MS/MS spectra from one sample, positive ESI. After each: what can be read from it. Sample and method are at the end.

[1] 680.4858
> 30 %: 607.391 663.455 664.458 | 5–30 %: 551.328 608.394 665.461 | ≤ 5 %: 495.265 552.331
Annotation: [M+NH4]+ of C42H63O4P; best candidate, uncertain: Tris(2,4-di-tert-butylphenyl)phosphate, CC(C)(C)c1ccc(OP(=O)(Oc2ccc(C(C)(C)C)cc2C(C)(C)C)Oc2ccc(C(C)(C)C)cc2C(C)(C)C)c(C(C)(C)C)c1. Confidence 0.67. It comes off at 1160 s.
Annotated peaks: 495.265: C30H40O4P+ | 551.328: C34H48O4P+ | 607.391: C38H56O4P+ loss of C4H11N | 663.455: C42H64O4P+ loss of NH3
Structure candidates for C42H63O4P [M+NH4]+, most likely first: Tris(2,4-di-tert-butylphenyl)phosphate, CC(C)(C)c1ccc(OP(=O)(Oc2ccc(C(C)(C)C)cc2C(C)(C)C)Oc2ccc(C(C)(C)C)cc2C(C)(C)C)c(C(C)(C)C)c1 67% | none of these 33%

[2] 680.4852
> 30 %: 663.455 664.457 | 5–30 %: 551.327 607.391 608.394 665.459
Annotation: [M+NH4]+ of C42H63O4P; best candidate, uncertain: Tris(2,4-di-tert-butylphenyl)phosphate, CC(C)(C)c1ccc(OP(=O)(Oc2ccc(C(C)(C)C)cc2C(C)(C)C)Oc2ccc(C(C)(C)C)cc2C(C)(C)C)c(C(C)(C)C)c1. Confidence 0.67. It comes off at 1160 s.
Annotated peaks: 551.327: C34H48O4P+ | 607.391: C38H56O4P+ loss of C4H11N | 663.455: C42H64O4P+ loss of NH3
Structure candidates for C42H63O4P [M+NH4]+, most likely first: Tris(2,4-di-tert-butylphenyl)phosphate, CC(C)(C)c1ccc(OP(=O)(Oc2ccc(C(C)(C)C)cc2C(C)(C)C)Oc2ccc(C(C)(C)C)cc2C(C)(C)C)c(C(C)(C)C)c1 67% | none of these 33%

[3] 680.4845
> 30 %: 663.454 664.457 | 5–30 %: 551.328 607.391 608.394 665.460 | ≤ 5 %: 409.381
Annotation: [M+NH4]+ of C42H63O4P; best candidate, uncertain: Tris(2,4-di-tert-butylphenyl)phosphate, CC(C)(C)c1ccc(OP(=O)(Oc2ccc(C(C)(C)C)cc2C(C)(C)C)Oc2ccc(C(C)(C)C)cc2C(C)(C)C)c(C(C)(C)C)c1. Confidence 0.67. It comes off at 1161 s.
Annotated peaks: 409.381: C30H49+ | 551.328: C34H48O4P+ | 607.391: C38H56O4P+ loss of C4H11N | 663.454: C42H64O4P+ loss of NH3
Structure candidates for C42H63O4P [M+NH4]+, most likely first: Tris(2,4-di-tert-butylphenyl)phosphate, CC(C)(C)c1ccc(OP(=O)(Oc2ccc(C(C)(C)C)cc2C(C)(C)C)Oc2ccc(C(C)(C)C)cc2C(C)(C)C)c(C(C)(C)C)c1 67% | none of these 33%

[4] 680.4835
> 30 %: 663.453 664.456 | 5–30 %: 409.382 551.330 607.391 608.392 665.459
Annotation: [M+NH4]+ of C42H63O4P; best candidate, uncertain: Tris(2,4-di-tert-butylphenyl)phosphate, CC(C)(C)c1ccc(OP(=O)(Oc2ccc(C(C)(C)C)cc2C(C)(C)C)Oc2ccc(C(C)(C)C)cc2C(C)(C)C)c(C(C)(C)C)c1. Confidence 0.67. It comes off at 1162 s.
Annotated peaks: 409.382: C30H49+ | 551.330: C34H48O4P+ | 607.391: C38H56O4P+ loss of C4H11N | 663.453: C42H64O4P+ loss of NH3
Structure candidates for C42H63O4P [M+NH4]+, most likely first: Tris(2,4-di-tert-butylphenyl)phosphate, CC(C)(C)c1ccc(OP(=O)(Oc2ccc(C(C)(C)C)cc2C(C)(C)C)Oc2ccc(C(C)(C)C)cc2C(C)(C)C)c(C(C)(C)C)c1 67% | none of these 33%

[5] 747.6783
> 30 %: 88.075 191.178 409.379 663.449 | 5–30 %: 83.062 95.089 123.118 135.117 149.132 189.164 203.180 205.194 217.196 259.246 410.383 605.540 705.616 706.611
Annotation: Best ion formula, uncertain: C50H87N2O2+. This ion alone may not settle the call. Confidence 0.50. It comes off at 1163 s.
Annotated peaks: 88.075: C4H10NO+ | 123.118: C9H15+ | 135.117: C10H15+ | 149.132: C11H17+ | 189.164: C14H21+ | 191.178: C14H23+ | 203.180: C15H23+ | 205.194: C15H25+ | 217.196: C16H25+ | 605.540: C41H69N2O+

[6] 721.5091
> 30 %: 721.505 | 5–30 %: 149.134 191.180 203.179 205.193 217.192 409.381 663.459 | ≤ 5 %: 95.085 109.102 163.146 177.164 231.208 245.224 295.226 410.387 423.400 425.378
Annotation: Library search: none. Formula: undetermined. Fragments with one fitting formula: 149.134 C11H17+, 109.102 C8H13+. It comes off at 1163 s.

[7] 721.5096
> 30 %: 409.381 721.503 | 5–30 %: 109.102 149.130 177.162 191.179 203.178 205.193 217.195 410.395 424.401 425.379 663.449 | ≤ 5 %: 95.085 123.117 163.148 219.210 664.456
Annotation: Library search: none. Formula: undetermined. Fragments with one fitting formula: 163.148 C12H19+, 109.102 C8H13+. It comes off at 1164 s.

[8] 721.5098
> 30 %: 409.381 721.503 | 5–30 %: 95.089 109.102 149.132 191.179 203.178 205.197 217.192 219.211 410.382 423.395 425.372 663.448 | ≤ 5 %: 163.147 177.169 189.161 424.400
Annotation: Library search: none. Formula: undetermined. Fragments with one fitting formula: 109.102 C8H13+. It comes off at 1166 s.

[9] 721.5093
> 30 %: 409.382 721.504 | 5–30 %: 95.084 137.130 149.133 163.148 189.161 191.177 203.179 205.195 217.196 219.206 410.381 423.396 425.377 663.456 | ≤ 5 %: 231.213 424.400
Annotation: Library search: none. Formula: undetermined. Fragments with one fitting formula: 163.148 C12H19+, 149.133 C11H17+. It comes off at 1167 s.

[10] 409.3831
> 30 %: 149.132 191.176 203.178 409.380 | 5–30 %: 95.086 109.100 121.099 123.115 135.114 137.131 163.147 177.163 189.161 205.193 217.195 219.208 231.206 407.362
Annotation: Composition C30H49+; not identified further. Confidence 1.00. It comes off at 1168 s.
Annotated peaks: 95.086: C7H11+ | 109.100: C8H13+ | 121.099: C9H13+ | 123.115: C9H15+ | 137.131: C10H17+ | 149.132: C11H17+ | 163.147: C12H19+ | 177.163: C13H21+ | 189.161: C14H21+ | 203.178: C15H23+ | 205.193: C15H25+ | 217.195: C16H25+ | 219.208: C16H27+ | 409.380: C30H49+ precursor
Structure candidates, most likely first: beta-amyrin, CC1(C)CCC2(C)CCC3(C)C(=CCC4C5(C)CCC(O)C(C)(C)C5CCC43C)C2C1 as [M+H-H2O]+ 7% | Dammarenediol II, CC(C)=CCCC(C)(O)C1CCC2(C)C1CCC1C3(C)CCC(O)C(C)(C)C3CCC12C as [M+H-2H2O]+ 6% | none of these 87%

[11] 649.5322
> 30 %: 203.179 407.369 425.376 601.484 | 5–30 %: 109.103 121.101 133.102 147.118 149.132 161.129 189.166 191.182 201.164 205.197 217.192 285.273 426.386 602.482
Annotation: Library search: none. Formula: undetermined. Fragments with one fitting formula: 109.103 C8H13+. It comes off at 1173 s.

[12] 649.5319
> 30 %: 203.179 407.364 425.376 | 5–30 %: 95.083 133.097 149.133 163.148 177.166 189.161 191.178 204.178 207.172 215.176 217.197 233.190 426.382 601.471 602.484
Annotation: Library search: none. Tentative formulas, best first: C42H69N2O3+ 0.12. Fragments with one fitting formula: 149.133 C11H17+. It comes off at 1174 s.

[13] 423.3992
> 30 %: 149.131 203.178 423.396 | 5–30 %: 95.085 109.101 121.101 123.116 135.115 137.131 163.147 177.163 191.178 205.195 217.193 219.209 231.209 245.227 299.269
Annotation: Best ion formula, uncertain: C31H51+. Confidence 0.81. It comes off at 1178 s.
Annotated peaks: 95.085: C7H11+ | 109.101: C8H13+ | 121.101: C9H13+ | 123.116: C9H15+ | 135.115: C10H15+ | 137.131: C10H17+ | 149.131: C11H17+ | 163.147: C12H19+ | 177.163: C13H21+ | 191.178: C14H23+ | 203.178: C15H23+ | 205.195: C15H25+ | 217.193: C16H25+ | 219.209: C16H27+ | 231.209: C17H27+ | 245.227: C18H29+ | 299.269: C22H35+ | 423.396: C31H51+ precursor

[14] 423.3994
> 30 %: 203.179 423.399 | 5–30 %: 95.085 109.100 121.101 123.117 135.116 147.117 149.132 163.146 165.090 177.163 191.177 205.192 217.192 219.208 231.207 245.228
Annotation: Best ion formula, uncertain: C31H51+. Confidence 0.81. It comes off at 1179 s.
Annotated peaks: 95.085: C7H11+ | 109.100: C8H13+ | 121.101: C9H13+ | 123.117: C9H15+ | 135.116: C10H15+ | 147.117: C11H15+ | 149.132: C11H17+ | 163.146: C12H19+ | 177.163: C13H21+ | 191.177: C14H23+ | 203.179: C15H23+ | 205.192: C15H25+ | 217.192: C16H25+ | 219.208: C16H27+ | 231.207: C17H27+ | 245.228: C18H29+ | 423.399: C31H51+ precursor

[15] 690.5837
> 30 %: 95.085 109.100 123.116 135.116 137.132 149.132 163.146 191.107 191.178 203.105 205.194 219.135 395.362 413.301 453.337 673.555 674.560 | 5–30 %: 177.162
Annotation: Ion C46H76NO3+, likely [M+NH4]+ of C46H72O3; structure open. Likely class: Prenol lipids. Confidence 0.79. It comes off at 1186 s.
Annotated peaks: 95.085: C7H11+ | 109.100: C8H13+ | 123.116: C9H15+ | 135.116: C10H15+ | 137.132: C10H17+ | 149.132: C11H17+ | 163.146: C12H19+ | 177.162: C13H21+ | 191.107: C12H15O2+ | 191.178: C14H23+ | 203.105: C13H15O2+ | 205.194: C15H25+ | 219.135: C14H19O2+ | 395.362: C29H47+ | 413.301: C27H41O3+ | 453.337: C30H45O3+ | 673.555: C46H73O3+ loss of NH3
Structure candidates for C46H72O3 [M+NH4]+, most likely first: CCCCCC=CCC=CCCCCCCCC(=O)Oc1cc2c(c(C)c1C)OC(C)(CCC=C(C)CCC=C(C)CCC=C(C)C)CC2 (in silico) 11% | CCCCCC=CCC=CCCCCCCCC(=O)Oc1cc(C)c2c(c1C)CCC(C)(CCC=C(C)CCC=C(C)CCC=C(C)C)O2 (in silico) 4% | none of these 85%

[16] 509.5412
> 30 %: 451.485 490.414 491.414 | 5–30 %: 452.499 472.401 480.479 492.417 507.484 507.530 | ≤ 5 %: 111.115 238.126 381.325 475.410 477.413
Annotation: Best ion formula, uncertain: C33H69N2O+. This ion alone may not settle the call. Much of the strong signal is not assigned to this ion. It comes off at 1192 s.

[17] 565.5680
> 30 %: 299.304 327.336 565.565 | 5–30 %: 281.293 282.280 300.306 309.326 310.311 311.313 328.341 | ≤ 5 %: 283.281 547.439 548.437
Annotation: Likely N-[2-(hexadecanoylamino)ethyl]octadecanamide, CCCCCCCCCCCCCCCCCC(=O)NCCNC(=O)CCCCCCCCCCCCCCC or a close isomer (C36H72N2O2, [M+H]+). Confidence 0.71. It comes off at 1195 s.
Annotated peaks: 281.293: C18H37N2+ | 282.280: C18H36NO+ | 299.304: C18H39N2O+ | 309.326: C20H41N2+ | 310.311: C20H40NO+ | 327.336: C20H43N2O+ | 565.565: C36H73N2O2+ precursor
Structure candidates for C36H72N2O2 [M+H]+, most likely first: N-[2-(hexadecanoylamino)ethyl]octadecanamide, CCCCCCCCCCCCCCCCCC(=O)NCCNC(=O)CCCCCCCCCCCCCCC 71% | none of these 29%

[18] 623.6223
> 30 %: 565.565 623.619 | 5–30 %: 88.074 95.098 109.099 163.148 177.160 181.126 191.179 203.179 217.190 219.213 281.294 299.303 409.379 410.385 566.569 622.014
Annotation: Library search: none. Tentative formulas, best first: C43H79N2+ 0.15. Fragments with one fitting formula: 88.074 C4H10NO+. It comes off at 1196 s.

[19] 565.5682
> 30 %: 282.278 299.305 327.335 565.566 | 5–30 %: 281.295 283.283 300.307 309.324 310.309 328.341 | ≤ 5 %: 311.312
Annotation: Likely N-[2-(hexadecanoylamino)ethyl]octadecanamide, CCCCCCCCCCCCCCCCCC(=O)NCCNC(=O)CCCCCCCCCCCCCCC or a close isomer (C36H72N2O2, [M+H]+). Confidence 0.72. It comes off at 1197 s.
Annotated peaks: 281.295: C18H37N2+ | 282.278: C18H36NO+ | 299.305: C18H39N2O+ | 309.324: C20H41N2+ | 310.309: C20H40NO+ | 327.335: C20H43N2O+ | 565.566: C36H73N2O2+ precursor
Structure candidates for C36H72N2O2 [M+H]+, most likely first: N-[2-(hexadecanoylamino)ethyl]octadecanamide, CCCCCCCCCCCCCCCCCC(=O)NCCNC(=O)CCCCCCCCCCCCCCC 72% | none of these 28%

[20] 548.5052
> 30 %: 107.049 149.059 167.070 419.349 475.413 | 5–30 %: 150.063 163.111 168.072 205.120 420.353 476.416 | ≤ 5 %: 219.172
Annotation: Likely Irganox 1076, CCCCCCCCCCCCCCCCCCOC(=O)CCc1cc(C(C)(C)C)c(O)c(C(C)(C)C)c1 or a close isomer (C35H62O3, [M+NH4]+). Confidence 0.72. It comes off at 1197 s.
Annotated peaks: 107.049: C7H7O+ | 149.059: C9H9O2+ | 163.111: C11H15O+ | 167.070: C9H11O3+ | 205.120: C13H17O2+ | 219.172: C15H23O+ | 419.349: C27H47O3+ | 475.413: C31H55O3+ loss of C4H11N
Structure candidates for C35H62O3 [M+NH4]+, most likely first: Irganox 1076, CCCCCCCCCCCCCCCCCCOC(=O)CCc1cc(C(C)(C)C)c(O)c(C(C)(C)C)c1 72% | octadecyl 3-(2,3-ditert-butyl-4-hydroxyphenyl)propanoate, CCCCCCCCCCCCCCCCCCOC(=O)CCc1ccc(O)c(C(C)(C)C)c1C(C)(C)C 5% | none of these 23%

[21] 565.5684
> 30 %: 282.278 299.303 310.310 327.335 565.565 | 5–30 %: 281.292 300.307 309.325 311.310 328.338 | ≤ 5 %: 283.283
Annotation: Likely N-[2-(hexadecanoylamino)ethyl]octadecanamide, CCCCCCCCCCCCCCCCCC(=O)NCCNC(=O)CCCCCCCCCCCCCCC or a close isomer (C36H72N2O2, [M+H]+). Confidence 0.72. It comes off at 1198 s.
Annotated peaks: 281.292: C18H37N2+ | 282.278: C18H36NO+ | 299.303: C18H39N2O+ | 309.325: C20H41N2+ | 310.310: C20H40NO+ | 327.335: C20H43N2O+ | 565.565: C36H73N2O2+ precursor
Structure candidates for C36H72N2O2 [M+H]+, most likely first: N-[2-(hexadecanoylamino)ethyl]octadecanamide, CCCCCCCCCCCCCCCCCC(=O)NCCNC(=O)CCCCCCCCCCCCCCC 72% | none of these 28%

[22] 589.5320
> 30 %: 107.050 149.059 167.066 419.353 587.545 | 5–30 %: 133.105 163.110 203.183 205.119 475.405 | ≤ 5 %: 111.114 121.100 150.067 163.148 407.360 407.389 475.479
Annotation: Composition C37H69N2O3+; not identified further. This ion alone may not settle the call. Confidence 0.96. It comes off at 1198 s.
Annotated peaks: 107.050: C7H7O+ | 121.100: C9H13+ | 149.059: C9H9O2+ | 163.110: C11H15O+ | 163.148: C12H19+ | 205.119: C13H17O2+ | 407.360: C25H47N2O2+ | 407.389: C27H51O2+ | 419.353: C27H47O3+

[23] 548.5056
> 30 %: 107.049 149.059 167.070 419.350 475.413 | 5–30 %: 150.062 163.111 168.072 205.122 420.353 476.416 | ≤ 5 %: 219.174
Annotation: Likely Irganox 1076, CCCCCCCCCCCCCCCCCCOC(=O)CCc1cc(C(C)(C)C)c(O)c(C(C)(C)C)c1 or a close isomer (C35H62O3, [M+NH4]+). Likely class: Fatty Acyls. Confidence 0.72. It comes off at 1199 s.
Annotated peaks: 107.049: C7H7O+ | 149.059: C9H9O2+ | 163.111: C11H15O+ | 167.070: C9H11O3+ | 205.122: C13H17O2+ | 219.174: C15H23O+ | 419.350: C27H47O3+ | 475.413: C31H55O3+ loss of C4H11N
Structure candidates for C35H62O3 [M+NH4]+, most likely first: Irganox 1076, CCCCCCCCCCCCCCCCCCOC(=O)CCc1cc(C(C)(C)C)c(O)c(C(C)(C)C)c1 72% | octadecyl 3-(2,3-ditert-butyl-4-hydroxyphenyl)propanoate, CCCCCCCCCCCCCCCCCCOC(=O)CCc1ccc(O)c(C(C)(C)C)c1C(C)(C)C 5% | none of these 23%

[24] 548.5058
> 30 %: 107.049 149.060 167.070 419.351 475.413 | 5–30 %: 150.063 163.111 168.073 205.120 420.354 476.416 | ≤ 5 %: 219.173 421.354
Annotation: Likely Irganox 1076, CCCCCCCCCCCCCCCCCCOC(=O)CCc1cc(C(C)(C)C)c(O)c(C(C)(C)C)c1 or a close isomer (C35H62O3, [M+NH4]+). Likely class: Fatty Acyls. Confidence 0.72. It comes off at 1200 s.
Annotated peaks: 107.049: C7H7O+ | 149.060: C9H9O2+ | 163.111: C11H15O+ | 167.070: C9H11O3+ | 205.120: C13H17O2+ | 219.173: C15H23O+ | 419.351: C27H47O3+ | 475.413: C31H55O3+ loss of C4H11N
Structure candidates for C35H62O3 [M+NH4]+, most likely first: Irganox 1076, CCCCCCCCCCCCCCCCCCOC(=O)CCc1cc(C(C)(C)C)c(O)c(C(C)(C)C)c1 72% | octadecyl 3-(2,3-ditert-butyl-4-hydroxyphenyl)propanoate, CCCCCCCCCCCCCCCCCCOC(=O)CCc1ccc(O)c(C(C)(C)C)c1C(C)(C)C 5% | none of these 23%

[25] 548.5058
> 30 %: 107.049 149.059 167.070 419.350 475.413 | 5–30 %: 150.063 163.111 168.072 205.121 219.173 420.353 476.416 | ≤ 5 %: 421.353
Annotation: Likely Irganox 1076, CCCCCCCCCCCCCCCCCCOC(=O)CCc1cc(C(C)(C)C)c(O)c(C(C)(C)C)c1 or a close isomer (C35H62O3, [M+NH4]+). Likely class: Fatty Acyls. Confidence 0.72. It comes off at 1200 s.
Annotated peaks: 107.049: C7H7O+ | 149.059: C9H9O2+ | 163.111: C11H15O+ | 167.070: C9H11O3+ | 205.121: C13H17O2+ | 219.173: C15H23O+ | 419.350: C27H47O3+ | 475.413: C31H55O3+ loss of C4H11N
Structure candidates for C35H62O3 [M+NH4]+, most likely first: Irganox 1076, CCCCCCCCCCCCCCCCCCOC(=O)CCc1cc(C(C)(C)C)c(O)c(C(C)(C)C)c1 72% | octadecyl 3-(2,3-ditert-butyl-4-hydroxyphenyl)propanoate, CCCCCCCCCCCCCCCCCCOC(=O)CCc1ccc(O)c(C(C)(C)C)c1C(C)(C)C 5% | none of these 23%

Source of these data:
Organism: Euphorbia peplus
Mass spectrometer: Maxis II q-TOF
Preparation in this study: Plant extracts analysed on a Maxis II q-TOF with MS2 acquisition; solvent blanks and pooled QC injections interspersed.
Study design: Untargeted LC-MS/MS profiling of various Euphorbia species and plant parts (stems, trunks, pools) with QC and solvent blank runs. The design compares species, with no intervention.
Data set: Various plant parts
MassIVE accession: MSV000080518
